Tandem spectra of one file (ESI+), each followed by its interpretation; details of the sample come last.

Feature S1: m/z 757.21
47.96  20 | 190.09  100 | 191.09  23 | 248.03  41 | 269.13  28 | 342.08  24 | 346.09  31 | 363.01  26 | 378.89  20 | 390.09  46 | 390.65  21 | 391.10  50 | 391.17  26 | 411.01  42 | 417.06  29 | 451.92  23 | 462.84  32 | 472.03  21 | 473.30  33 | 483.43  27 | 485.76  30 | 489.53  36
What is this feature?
Best ion formula, uncertain: C40H34N2NaO12+. This ion alone may not settle the call. Retention 3.3 min.

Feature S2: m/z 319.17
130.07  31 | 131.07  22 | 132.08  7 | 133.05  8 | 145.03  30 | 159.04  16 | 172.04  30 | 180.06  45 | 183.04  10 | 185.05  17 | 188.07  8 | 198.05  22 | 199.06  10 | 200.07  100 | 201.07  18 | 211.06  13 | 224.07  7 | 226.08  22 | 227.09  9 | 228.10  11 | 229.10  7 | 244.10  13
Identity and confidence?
Best ion formula, uncertain: C22H23O2+. This ion alone may not settle the call. Retention 4.1 min.

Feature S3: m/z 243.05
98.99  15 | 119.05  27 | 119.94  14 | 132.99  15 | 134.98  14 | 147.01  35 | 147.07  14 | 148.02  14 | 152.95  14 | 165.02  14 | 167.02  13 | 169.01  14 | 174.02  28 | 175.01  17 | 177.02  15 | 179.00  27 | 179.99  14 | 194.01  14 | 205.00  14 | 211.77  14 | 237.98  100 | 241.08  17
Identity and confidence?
Best ion formula, uncertain: C14H11O2S+. This ion alone may not settle the call. Retention 4.5 min.

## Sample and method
Instrument: maXis
Extract: methanol
Dose: 10 µM
Run type: standard
Data set: NIH Pharmacologically Active Library
